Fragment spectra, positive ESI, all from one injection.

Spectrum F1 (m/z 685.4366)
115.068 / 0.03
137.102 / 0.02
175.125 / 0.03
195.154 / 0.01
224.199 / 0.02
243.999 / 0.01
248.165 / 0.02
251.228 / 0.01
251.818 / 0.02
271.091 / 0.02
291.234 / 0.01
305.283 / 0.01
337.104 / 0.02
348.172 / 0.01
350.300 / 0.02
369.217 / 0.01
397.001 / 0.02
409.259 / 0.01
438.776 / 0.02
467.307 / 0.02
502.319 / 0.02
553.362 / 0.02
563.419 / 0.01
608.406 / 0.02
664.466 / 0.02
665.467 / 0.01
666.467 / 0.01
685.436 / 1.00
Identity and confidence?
Composition C42H63NaO4P+; not identified further. Another ion of the same compound would help confirm this. RT 6.3 min.

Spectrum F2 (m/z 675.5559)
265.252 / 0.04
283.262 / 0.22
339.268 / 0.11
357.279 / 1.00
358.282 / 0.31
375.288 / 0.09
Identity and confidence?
Ion C42H75O6+, likely [M+H]+ of C42H74O6; structure open. Class: Steroids and steroid derivatives. RT 6.4 min.
Candidates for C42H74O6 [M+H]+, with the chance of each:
CCCCCCC(O)CCCCCCCCCCC(=O)OC1CCC2(C)C(CCC3C2CC(O)C2(C)C(C(C)CCC(=O)O)CCC32)C1 (in silico): 8%
CCCCCCC(O)CCCCCCCCCCC(=O)OC1CCC2(C)C(C1)CC(O)C1C2CCC2(C)C(C(C)CCC(=O)O)CCC12 (in silico): 6%
something else: 86%
Peak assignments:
265.252 C18H33O+
283.262 C18H35O2+
339.268 C24H35O+
357.279 C24H37O2+
375.288 C24H39O3+

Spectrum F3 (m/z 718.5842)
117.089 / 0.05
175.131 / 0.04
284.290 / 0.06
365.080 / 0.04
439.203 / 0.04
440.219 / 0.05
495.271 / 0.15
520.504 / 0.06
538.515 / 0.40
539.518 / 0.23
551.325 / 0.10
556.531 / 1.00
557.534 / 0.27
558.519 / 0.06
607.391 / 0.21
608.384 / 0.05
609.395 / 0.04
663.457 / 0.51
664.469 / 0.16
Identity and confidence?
Likely the lipid HexCer 34:0;O3 (C40H79NO9, [M+H]+). RT 6.5 min.
Peak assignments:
117.089 C6H13O2+
175.131 C9H19O3+
520.504 C34H66NO2+ loss of C6H14O7
538.515 C34H68NO3+ loss of C6H12O6
539.518 C38H67O+ loss of C2H13NO8
556.531 C34H70NO4+ loss of C6H10O5
558.519 C37H68NO2+ loss of C3H12O7

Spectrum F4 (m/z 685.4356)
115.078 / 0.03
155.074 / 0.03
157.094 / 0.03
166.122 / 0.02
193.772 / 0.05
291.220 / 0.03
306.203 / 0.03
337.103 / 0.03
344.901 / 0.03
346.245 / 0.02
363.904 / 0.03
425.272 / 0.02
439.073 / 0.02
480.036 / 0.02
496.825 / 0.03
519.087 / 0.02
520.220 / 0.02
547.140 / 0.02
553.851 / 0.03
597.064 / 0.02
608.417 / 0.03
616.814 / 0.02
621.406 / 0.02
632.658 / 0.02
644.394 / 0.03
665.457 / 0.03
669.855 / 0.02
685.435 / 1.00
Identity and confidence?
Composition C42H63NaO4P+; not identified further. Another ion of the same compound would help confirm this. RT 6.3 min.

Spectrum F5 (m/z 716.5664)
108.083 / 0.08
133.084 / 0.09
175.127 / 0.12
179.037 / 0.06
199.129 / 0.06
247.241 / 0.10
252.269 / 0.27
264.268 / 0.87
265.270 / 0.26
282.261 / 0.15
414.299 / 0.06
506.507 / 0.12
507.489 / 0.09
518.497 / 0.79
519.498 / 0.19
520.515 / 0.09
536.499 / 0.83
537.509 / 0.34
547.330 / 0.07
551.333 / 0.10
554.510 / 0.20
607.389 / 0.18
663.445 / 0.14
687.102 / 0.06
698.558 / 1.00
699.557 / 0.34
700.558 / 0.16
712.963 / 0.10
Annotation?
Ion C40H78NO9+, likely [M+H]+ of C40H77NO9; structure open. RT 6.3 min.
Peak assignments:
247.241 C18H31+
252.269 C17H34N+
264.268 C18H34N+
507.489 C37H63+
536.499 C34H66NO3+ loss of C6H12O6
554.510 C34H68NO4+ loss of C6H10O5
698.558 C40H76NO8+ loss of H2O

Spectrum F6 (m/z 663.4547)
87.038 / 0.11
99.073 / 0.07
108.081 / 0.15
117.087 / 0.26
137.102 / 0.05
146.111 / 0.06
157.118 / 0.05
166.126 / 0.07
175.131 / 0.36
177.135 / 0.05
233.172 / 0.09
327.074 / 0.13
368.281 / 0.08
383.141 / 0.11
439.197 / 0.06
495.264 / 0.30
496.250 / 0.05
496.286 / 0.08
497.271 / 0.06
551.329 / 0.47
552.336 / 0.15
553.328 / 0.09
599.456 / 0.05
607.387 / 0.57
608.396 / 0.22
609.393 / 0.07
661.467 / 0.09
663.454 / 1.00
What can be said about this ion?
Tentatively Tris(2,4-di-tert-butylphenyl)phosphate, CC(C)(C)c1ccc(OP(=O)(Oc2ccc(C(C)(C)C)cc2C(C)(C)C)Oc2ccc(C(C)(C)C)cc2C(C)(C)C)c(C(C)(C)C)c1 or a related isomer (C42H63O4P, [M+H]+). Class: Organic phosphoric acids and derivatives. RT 6.3 min.
Candidates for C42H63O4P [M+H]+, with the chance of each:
Tris(2,4-di-tert-butylphenyl)phosphate, CC(C)(C)c1ccc(OP(=O)(Oc2ccc(C(C)(C)C)cc2C(C)(C)C)Oc2ccc(C(C)(C)C)cc2C(C)(C)C)c(C(C)(C)C)c1: 45%
tris(2,6-ditert-butylphenyl) phosphate, CC(C)(C)c1cccc(C(C)(C)C)c1OP(=O)(Oc1c(C(C)(C)C)cccc1C(C)(C)C)Oc1c(C(C)(C)C)cccc1C(C)(C)C: 6%
tris(2,5-ditert-butylphenyl) phosphate, CC(C)(C)c1ccc(C(C)(C)C)c(OP(=O)(Oc2cc(C(C)(C)C)ccc2C(C)(C)C)Oc2cc(C(C)(C)C)ccc2C(C)(C)C)c1: 3%
something else: 46%
Peak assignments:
327.074 C18H16O4P+
383.141 C22H24O4P+
439.197 C26H32O4P+
495.264 C30H40O4P+ loss of C12H24
551.329 C34H48O4P+ loss of C8H16
607.387 C38H56O4P+ loss of C4H8
663.454 precursor

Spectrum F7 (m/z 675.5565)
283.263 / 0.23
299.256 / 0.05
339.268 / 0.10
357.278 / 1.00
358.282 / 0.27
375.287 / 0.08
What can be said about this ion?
Ion C42H75O6+, likely [M+H]+ of C42H74O6; structure open. RT 6.4 min.
Candidates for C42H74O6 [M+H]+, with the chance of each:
CCCCCCC(O)CCCCCCCCCCC(=O)OC1CCC2(C)C(CCC3C2CC(O)C2(C)C(C(C)CCC(=O)O)CCC32)C1 (in silico): 8%
CCCCCCC(O)CCCCCCCCCCC(=O)OC1CCC2(C)C(C1)CC(O)C1C2CCC2(C)C(C(C)CCC(=O)O)CCC12 (in silico): 6%
something else: 86%
Peak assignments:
283.263 C18H35O2+
299.256 C18H35O3+
339.268 C24H35O+
357.278 C24H37O2+
375.287 C24H39O3+

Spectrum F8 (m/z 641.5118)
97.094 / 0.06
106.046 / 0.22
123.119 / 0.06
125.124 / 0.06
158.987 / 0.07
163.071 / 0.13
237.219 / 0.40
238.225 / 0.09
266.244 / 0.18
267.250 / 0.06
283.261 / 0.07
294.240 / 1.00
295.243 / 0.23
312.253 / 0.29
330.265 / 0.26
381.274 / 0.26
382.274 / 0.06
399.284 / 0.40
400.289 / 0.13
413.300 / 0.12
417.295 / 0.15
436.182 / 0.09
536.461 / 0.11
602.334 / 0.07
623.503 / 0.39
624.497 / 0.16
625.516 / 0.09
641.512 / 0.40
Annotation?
Ion C36H69N2O7+, likely [M+H]+ of C36H68N2O7; structure open. Class: Carboxylic acids and derivatives. RT 6.6 min.
Candidates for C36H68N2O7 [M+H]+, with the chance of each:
Topostin D (D640), CCCCCCCCCCCCCC(CC(=O)NCC(=O)NC(CO)C(=O)O)OC(=O)CCCCCCCCCCCC(C)C: 14%
CC(C)CCCCCCCCCCCC(=O)OC(CCCCCCCCCCC(C)C)CC(=O)NCC(=O)NC(CO)C(=O)O: 14%
NAGlySer 15:0/16:0, CCCCCCCCCCCCCCC(=O)OC(CCCCCCCC)CCCCCCC(=O)NCC(=O)NC(CO)C(=O)O: 4%
something else: 68%
Peak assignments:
163.071 C5H11N2O4+
237.219 C16H29O+
283.261 C18H35O2+
294.240 C18H32NO2+
312.253 C18H34NO3+
381.274 C21H37N2O4+
399.284 C21H39N2O5+
413.300 C22H41N2O5+
417.295 C21H41N2O6+
536.461 C33H62NO4+ loss of C3H7NO3
641.512 precursor

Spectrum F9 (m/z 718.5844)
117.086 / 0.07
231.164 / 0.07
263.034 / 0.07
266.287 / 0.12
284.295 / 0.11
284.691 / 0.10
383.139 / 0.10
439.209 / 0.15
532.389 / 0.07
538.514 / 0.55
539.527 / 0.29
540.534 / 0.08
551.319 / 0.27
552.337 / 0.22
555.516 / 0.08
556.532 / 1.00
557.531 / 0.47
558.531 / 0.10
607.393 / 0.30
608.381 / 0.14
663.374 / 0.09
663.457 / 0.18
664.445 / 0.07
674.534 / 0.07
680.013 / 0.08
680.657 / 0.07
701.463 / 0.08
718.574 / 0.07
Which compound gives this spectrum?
Tentative composition C40H80NO9+. RT 6.5 min.
Peak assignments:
284.295 C18H38NO+
538.514 C34H68NO3+ loss of C6H12O6
540.534 C34H70NO3+ loss of C6H10O6
555.516 C38H67O2+ loss of C2H13NO7
556.532 C34H70NO4+ loss of C6H10O5
557.531 C38H69O2+ loss of C2H11NO7
718.574 precursor

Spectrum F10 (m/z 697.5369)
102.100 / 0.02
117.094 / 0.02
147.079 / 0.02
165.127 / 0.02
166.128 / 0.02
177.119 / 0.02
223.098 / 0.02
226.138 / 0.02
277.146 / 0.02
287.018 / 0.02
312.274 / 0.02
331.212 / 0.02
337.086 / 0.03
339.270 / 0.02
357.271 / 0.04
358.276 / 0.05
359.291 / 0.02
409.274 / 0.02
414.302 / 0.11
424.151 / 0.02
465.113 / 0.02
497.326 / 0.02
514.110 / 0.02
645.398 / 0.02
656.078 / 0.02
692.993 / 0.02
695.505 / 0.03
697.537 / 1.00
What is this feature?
Tentative composition C42H74NaO6+. Another ion of the same compound would help confirm this. RT 6.4 min.

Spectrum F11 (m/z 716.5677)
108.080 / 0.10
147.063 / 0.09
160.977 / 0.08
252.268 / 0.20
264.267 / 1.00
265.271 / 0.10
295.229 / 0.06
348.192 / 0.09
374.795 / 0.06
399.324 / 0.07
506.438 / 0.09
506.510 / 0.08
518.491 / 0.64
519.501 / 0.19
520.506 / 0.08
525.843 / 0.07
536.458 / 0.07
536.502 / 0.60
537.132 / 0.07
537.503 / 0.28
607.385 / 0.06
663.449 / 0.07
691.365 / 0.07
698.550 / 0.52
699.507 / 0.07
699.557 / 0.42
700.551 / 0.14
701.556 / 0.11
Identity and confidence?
Ion C40H78NO9+, likely [M+H]+ of C40H77NO9; structure open. Class: Sphingolipids. RT 6.3 min.
Peak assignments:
108.080 C7H10N+
147.063 C6H11O4+
252.268 C17H34N+
264.267 C18H34N+
506.438 C28H60NO6+
518.491 C34H64NO2+ loss of C6H14O7
536.502 C34H66NO3+ loss of C6H12O6
537.503 C38H65O+ loss of C2H13NO8
698.550 C40H76NO8+ loss of H2O

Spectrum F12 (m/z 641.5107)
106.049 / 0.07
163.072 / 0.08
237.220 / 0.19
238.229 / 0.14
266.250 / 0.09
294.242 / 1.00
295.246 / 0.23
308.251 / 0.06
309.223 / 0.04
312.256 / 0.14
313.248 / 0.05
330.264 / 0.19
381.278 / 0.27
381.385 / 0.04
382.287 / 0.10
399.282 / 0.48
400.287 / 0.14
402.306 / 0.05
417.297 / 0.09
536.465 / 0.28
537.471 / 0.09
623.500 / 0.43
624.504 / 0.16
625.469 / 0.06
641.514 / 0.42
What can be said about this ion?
Ion C36H69N2O7+, likely [M+H]+ of C36H68N2O7; structure open. Class: Carboxylic acids and derivatives. RT 6.6 min.
Candidates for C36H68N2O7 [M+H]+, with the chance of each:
Topostin D (D640), CCCCCCCCCCCCCC(CC(=O)NCC(=O)NC(CO)C(=O)O)OC(=O)CCCCCCCCCCCC(C)C: 14%
CC(C)CCCCCCCCCCCC(=O)OC(CCCCCCCCCCC(C)C)CC(=O)NCC(=O)NC(CO)C(=O)O: 14%
NAGlySer 15:0/16:0, CCCCCCCCCCCCCCC(=O)OC(CCCCCCCC)CCCCCCC(=O)NCC(=O)NC(CO)C(=O)O: 4%
something else: 68%
Peak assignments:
106.049 C3H8NO3+
237.220 C16H29O+
294.242 C18H32NO2+
330.264 C18H36NO4+
381.385 C24H49N2O+
399.282 C21H39N2O5+
417.297 C21H41N2O6+
536.465 C33H62NO4+ loss of C3H7NO3
623.500 C36H67N2O6+ loss of H2O
641.514 precursor

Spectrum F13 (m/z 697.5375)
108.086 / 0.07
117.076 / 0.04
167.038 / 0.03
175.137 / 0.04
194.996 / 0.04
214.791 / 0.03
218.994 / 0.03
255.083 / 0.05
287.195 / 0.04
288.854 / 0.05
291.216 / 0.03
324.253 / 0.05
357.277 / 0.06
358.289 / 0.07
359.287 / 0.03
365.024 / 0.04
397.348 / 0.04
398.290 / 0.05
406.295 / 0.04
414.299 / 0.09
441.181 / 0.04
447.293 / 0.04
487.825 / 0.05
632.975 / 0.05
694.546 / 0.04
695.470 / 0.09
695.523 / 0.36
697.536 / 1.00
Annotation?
Tentative composition C42H74NaO6+. Another ion of the same compound would help confirm this. RT 6.4 min.

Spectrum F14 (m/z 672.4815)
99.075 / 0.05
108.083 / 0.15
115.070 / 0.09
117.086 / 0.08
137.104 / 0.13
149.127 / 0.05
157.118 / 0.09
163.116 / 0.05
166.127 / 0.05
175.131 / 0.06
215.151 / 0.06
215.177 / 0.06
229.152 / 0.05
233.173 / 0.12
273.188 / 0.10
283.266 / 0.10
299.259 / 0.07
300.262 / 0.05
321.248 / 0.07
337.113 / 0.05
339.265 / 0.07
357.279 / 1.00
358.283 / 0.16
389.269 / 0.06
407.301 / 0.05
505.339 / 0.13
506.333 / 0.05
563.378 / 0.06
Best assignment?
Tentative composition C40H66NO7+. RT 6.3 min.
Peak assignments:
175.131 C9H19O3+
215.177 C16H23+
233.173 C12H25O4+
339.265 C24H35O+
357.279 C24H37O2+
389.269 C24H37O4+

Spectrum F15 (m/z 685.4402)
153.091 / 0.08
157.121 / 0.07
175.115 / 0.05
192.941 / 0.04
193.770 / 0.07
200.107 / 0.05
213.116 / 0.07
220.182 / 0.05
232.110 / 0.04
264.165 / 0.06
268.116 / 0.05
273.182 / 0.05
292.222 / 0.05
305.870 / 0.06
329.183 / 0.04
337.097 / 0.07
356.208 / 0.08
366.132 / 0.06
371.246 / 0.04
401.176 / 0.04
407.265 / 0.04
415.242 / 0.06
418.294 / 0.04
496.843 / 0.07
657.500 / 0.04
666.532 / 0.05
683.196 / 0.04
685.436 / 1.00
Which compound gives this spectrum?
Tentative composition C42H63NaO4P+. Another ion of the same compound would help confirm this. RT 6.3 min.

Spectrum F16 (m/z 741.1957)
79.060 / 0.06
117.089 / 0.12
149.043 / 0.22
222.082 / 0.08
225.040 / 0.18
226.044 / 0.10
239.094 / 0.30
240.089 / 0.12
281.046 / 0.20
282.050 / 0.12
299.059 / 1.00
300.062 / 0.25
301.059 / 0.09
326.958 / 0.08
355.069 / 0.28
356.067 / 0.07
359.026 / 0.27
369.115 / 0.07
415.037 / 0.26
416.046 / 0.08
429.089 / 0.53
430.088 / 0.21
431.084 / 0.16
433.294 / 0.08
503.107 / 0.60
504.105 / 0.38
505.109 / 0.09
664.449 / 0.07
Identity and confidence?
Likely siloxane background ion. RT 6.4 min.

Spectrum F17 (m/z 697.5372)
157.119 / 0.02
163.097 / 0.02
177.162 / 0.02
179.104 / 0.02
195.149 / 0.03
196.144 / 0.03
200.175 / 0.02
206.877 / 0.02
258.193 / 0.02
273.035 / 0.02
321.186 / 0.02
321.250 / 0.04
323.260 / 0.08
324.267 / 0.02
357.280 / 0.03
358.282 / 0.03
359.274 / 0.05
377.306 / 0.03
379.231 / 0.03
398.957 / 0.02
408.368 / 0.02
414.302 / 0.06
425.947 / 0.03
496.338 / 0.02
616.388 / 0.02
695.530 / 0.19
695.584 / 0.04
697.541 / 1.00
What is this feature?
Tentative composition C42H74NaO6+. Another ion of the same compound would help confirm this. RT 6.4 min.

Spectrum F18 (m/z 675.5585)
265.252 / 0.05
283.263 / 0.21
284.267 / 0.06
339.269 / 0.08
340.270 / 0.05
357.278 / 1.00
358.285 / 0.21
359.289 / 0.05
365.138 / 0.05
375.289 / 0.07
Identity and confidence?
Ion C42H75O6+, likely [M+H]+ of C42H74O6; structure open. Class: Steroids and steroid derivatives. RT 6.3 min.
Candidates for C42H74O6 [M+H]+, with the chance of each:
CCCCCCC(O)CCCCCCCCCCC(=O)OC1CCC2(C)C(CCC3C2CC(O)C2(C)C(C(C)CCC(=O)O)CCC32)C1 (in silico): 8%
CCCCCCC(O)CCCCCCCCCCC(=O)OC1CCC2(C)C(C1)CC(O)C1C2CCC2(C)C(C(C)CCC(=O)O)CCC12 (in silico): 6%
something else: 86%
Peak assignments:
265.252 C18H33O+
283.263 C18H35O2+
339.269 C24H35O+
357.278 C24H37O2+
375.289 C24H39O3+

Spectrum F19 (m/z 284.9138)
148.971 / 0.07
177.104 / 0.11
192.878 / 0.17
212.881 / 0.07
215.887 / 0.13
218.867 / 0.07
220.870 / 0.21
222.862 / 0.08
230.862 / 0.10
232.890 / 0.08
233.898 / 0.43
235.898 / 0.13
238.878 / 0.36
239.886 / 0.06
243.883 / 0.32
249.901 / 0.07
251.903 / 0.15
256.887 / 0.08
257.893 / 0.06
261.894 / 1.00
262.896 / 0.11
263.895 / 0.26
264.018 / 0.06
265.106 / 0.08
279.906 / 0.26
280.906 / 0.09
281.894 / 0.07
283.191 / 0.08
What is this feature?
Likely inorganic or metal-containing ion. This scan alone may not settle the call. RT 6.6 min.

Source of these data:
Species: Homo sapiens
MS platform: maXis
Material: feces
Clinical group: healthy
Title: DrugMetabolism
Accession: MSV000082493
